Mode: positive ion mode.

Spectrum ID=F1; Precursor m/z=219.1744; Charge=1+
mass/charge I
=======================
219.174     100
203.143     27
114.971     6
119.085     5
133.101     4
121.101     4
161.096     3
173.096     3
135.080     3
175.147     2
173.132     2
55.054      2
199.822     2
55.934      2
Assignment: Ion C15H23O+, likely [M+H]+ of C15H22O; structure open. Elutes at 169 s.

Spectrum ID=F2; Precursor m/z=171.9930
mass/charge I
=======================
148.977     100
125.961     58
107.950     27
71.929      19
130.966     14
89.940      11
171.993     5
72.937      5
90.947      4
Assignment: Reads as inorganic or metal-containing ion. Elutes at 169 s.

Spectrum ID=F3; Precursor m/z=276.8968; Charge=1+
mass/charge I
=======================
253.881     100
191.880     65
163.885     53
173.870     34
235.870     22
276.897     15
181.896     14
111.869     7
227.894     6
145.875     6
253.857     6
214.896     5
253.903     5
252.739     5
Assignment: Reads as inorganic or metal-containing ion. Elutes at 171 s.

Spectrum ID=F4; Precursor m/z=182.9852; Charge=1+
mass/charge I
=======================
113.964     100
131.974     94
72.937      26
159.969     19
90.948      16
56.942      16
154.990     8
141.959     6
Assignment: Reads as inorganic or metal-containing ion. Elutes at 172 s.

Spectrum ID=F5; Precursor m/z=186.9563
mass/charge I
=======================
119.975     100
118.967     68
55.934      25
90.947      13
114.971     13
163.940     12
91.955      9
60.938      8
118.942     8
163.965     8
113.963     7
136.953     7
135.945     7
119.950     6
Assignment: Reads as inorganic or metal-containing ion. Elutes at 174 s.

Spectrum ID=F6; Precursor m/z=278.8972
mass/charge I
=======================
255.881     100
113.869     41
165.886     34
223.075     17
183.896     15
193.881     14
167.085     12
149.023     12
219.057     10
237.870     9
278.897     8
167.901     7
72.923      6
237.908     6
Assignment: Reads as inorganic or metal-containing ion. Elutes at 174 s.

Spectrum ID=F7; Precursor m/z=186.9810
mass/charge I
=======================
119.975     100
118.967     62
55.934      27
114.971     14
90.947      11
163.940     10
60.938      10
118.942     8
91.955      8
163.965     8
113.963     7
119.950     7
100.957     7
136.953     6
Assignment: Reads as inorganic or metal-containing ion. Elutes at 181 s.

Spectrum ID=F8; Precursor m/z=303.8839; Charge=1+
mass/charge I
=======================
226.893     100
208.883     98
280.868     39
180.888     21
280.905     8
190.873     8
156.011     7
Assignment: Reads as inorganic or metal-containing ion. Elutes at 183 s.

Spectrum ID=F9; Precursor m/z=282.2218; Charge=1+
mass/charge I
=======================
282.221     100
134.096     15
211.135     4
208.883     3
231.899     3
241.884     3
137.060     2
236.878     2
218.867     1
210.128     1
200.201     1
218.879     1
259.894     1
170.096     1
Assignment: Tentatively DBDPA, CC(C)(C)c1ccc(Nc2ccc(C(C)(C)C)cc2)cc1 or a related isomer (C20H27N, [M+H]+). Elutes at 183 s.
Possible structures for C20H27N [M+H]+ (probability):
DBDPA, CC(C)(C)c1ccc(Nc2ccc(C(C)(C)C)cc2)cc1, p=0.38
N-phenyl-4-(2,4,4-trimethylpentan-2-yl)aniline, CC(C)(C)CC(C)(C)c1ccc(Nc2ccccc2)cc1, p=0.10
something else, p=0.52

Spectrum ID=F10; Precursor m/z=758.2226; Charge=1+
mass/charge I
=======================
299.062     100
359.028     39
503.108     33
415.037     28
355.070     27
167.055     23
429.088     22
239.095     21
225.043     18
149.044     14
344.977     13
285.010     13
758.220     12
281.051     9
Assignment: Reads as siloxane background ion. Elutes at 183 s.

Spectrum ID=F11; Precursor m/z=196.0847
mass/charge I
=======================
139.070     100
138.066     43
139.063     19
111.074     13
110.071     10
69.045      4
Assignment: Low-mass fragments fit 138.066 C6H8N3O+, 110.071 C5H8N3+. Elutes at 184 s.

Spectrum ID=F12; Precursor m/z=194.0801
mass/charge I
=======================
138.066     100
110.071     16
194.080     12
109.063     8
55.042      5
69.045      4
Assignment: Low-mass fragments fit 138.066 C6H8N3O+. Elutes at 184 s.

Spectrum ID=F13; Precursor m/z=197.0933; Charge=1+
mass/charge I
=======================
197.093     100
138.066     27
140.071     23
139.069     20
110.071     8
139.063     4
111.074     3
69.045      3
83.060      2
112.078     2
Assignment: Low-mass fragments fit 83.060 C4H7N2+, 69.045 C3H5N2+. Elutes at 185 s.

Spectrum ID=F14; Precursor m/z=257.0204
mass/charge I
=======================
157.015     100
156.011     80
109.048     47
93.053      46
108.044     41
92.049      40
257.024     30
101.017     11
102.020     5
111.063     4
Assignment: No annotation. Elutes at 186 s.

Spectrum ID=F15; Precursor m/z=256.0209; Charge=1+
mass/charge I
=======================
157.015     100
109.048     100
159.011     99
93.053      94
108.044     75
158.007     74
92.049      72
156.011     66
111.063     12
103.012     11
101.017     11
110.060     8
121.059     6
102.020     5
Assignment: C9H9N3O2S2, seen as [M+H]+; assigned to Sulfathiazole, Nc1ccc(S(=O)(=O)Nc2nccs2)cc1. Elutes at 186 s.

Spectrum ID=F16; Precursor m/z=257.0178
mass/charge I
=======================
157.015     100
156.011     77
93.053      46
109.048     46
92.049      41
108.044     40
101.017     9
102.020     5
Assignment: No annotation. Elutes at 187 s.

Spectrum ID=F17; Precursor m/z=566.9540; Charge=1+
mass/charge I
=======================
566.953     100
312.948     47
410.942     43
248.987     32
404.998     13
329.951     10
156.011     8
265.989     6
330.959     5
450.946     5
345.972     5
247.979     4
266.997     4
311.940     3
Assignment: Reads as inorganic or metal-containing ion. Elutes at 187 s.

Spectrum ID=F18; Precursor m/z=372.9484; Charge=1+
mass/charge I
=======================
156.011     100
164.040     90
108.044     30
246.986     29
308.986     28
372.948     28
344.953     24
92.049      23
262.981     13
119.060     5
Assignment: Tentative formulas, best first: C12H10BrN2O5S+ (97% of fragment height). Precursor loses CO to 344.953. Low-mass fragments fit 119.060 C7H7N2+, 108.044 C6H6NO+, 92.049 C6H6N+. Elutes at 188 s.

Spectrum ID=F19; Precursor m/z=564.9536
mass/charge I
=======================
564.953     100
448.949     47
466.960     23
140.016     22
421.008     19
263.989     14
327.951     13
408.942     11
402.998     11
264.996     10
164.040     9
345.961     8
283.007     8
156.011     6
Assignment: Unassigned. Elutes at 188 s.

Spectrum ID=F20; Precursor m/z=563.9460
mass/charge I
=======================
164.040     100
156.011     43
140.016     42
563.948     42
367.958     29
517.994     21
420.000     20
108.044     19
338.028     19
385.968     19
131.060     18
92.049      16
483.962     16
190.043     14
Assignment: Low-mass fragments fit 131.060 C8H7N2+, 108.044 C6H6NO+, 92.049 C6H6N+. Elutes at 188 s.

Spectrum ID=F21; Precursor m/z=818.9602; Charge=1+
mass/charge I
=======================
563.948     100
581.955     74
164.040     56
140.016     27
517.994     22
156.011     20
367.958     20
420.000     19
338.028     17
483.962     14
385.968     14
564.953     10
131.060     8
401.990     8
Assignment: Low-mass fragments fit 131.060 C8H7N2+. Elutes at 188 s.

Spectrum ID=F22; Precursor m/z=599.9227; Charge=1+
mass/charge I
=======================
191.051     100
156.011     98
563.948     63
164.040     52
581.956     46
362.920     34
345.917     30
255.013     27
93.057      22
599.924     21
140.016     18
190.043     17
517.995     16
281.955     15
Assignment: No confident match or formula. Elutes at 189 s.

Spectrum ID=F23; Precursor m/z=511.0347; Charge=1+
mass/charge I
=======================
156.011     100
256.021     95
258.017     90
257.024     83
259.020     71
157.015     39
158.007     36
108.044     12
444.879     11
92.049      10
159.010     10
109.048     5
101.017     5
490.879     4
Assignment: The ion at 256.021 would be the monomer if this is a proton-bound dimer. Low-mass fragments fit 108.044 C6H6NO+, 92.049 C6H6N+. Elutes at 189 s.

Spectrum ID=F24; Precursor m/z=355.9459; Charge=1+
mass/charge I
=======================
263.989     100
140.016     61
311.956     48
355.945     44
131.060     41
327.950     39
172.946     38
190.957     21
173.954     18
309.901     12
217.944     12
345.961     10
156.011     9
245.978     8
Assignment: Precursor loses CO to 327.950, CO2 to 311.956. Low-mass fragments fit 131.060 C8H7N2+. Elutes at 190 s.

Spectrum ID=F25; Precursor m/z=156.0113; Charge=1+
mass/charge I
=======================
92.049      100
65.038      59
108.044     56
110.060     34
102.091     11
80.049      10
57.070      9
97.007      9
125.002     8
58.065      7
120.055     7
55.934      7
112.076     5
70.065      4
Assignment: [M+H-H2O]+ of C6H7NO3S, probably Sulfanilic acid, Nc1ccc(S(=O)(=O)O)cc1. This scan alone may not settle the call. Elutes at 190 s.
Possible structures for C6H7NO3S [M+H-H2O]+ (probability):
Sulfanilic acid, Nc1ccc(S(=O)(=O)O)cc1, p=0.80
Aniline-2-sulfonic acid, Nc1ccccc1S(=O)(=O)O, p=0.06
something else, p=0.14

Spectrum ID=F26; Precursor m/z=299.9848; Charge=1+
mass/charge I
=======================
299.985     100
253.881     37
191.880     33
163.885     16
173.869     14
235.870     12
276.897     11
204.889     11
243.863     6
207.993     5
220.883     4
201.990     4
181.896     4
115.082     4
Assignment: Reads as inorganic or metal-containing ion. Elutes at 191 s.

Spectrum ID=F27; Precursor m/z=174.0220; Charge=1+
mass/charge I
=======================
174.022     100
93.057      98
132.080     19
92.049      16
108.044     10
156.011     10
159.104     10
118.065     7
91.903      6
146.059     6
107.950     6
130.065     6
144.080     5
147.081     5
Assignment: [M+H]+ of C6H7NO3S; best candidate, uncertain: Sulfanilic acid, Nc1ccc(S(=O)(=O)O)cc1. Class: Benzene and substituted derivatives. Elutes at 191 s.
Possible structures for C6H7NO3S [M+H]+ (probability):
Sulfanilic acid, Nc1ccc(S(=O)(=O)O)cc1, p=0.69
Metanilic acid, Nc1cccc(S(=O)(=O)O)c1, p=0.11
something else, p=0.20

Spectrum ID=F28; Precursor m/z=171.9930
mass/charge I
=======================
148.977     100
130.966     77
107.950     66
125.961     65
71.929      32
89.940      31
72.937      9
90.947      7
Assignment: Reads as inorganic or metal-containing ion. Elutes at 193 s.

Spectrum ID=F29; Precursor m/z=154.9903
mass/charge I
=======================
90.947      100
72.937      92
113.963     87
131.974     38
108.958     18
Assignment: Reads as inorganic or metal-containing ion. Elutes at 194 s.

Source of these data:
Mass spectrometer: Orbitrap Fusion Lumos
Preparation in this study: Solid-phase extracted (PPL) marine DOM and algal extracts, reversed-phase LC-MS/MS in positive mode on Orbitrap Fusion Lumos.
Run details: run type: pooled QC; method: positive mode, MS2, Orbitrap Fusion Lumos
Title: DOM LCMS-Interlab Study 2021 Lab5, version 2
